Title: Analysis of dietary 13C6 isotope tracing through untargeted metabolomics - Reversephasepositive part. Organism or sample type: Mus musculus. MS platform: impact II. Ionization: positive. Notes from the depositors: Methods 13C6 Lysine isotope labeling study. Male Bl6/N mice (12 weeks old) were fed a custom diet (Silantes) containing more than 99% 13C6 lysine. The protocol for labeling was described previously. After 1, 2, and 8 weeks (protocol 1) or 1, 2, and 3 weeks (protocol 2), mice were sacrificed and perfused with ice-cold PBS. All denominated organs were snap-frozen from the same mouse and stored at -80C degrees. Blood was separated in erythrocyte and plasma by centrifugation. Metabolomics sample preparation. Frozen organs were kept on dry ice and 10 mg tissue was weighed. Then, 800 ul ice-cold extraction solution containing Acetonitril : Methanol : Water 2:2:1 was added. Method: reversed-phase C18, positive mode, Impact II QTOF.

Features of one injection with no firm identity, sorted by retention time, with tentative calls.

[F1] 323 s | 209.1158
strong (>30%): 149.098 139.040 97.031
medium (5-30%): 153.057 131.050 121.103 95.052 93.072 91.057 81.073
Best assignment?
Ion formula probably C12H17O3+. The call may need more than this one scan. Confidence 0.82.
Assigned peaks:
m/z 121.103 C9H13+ (loss of C3H4O3)
m/z 131.050 C9H7O+ (loss of C3H10O2)
m/z 139.040 C7H7O3+ (loss of C5H10)
m/z 149.098 C10H13O+ (loss of C2H4O2)

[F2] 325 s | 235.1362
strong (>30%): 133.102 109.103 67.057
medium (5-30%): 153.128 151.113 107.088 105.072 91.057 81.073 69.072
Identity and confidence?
Low-mass fragments fit 105.072 C8H9+.

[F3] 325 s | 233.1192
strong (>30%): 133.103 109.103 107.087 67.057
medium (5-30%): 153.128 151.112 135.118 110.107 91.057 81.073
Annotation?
Low-mass fragments fit 135.118 C10H15+, 133.103 C10H13+.
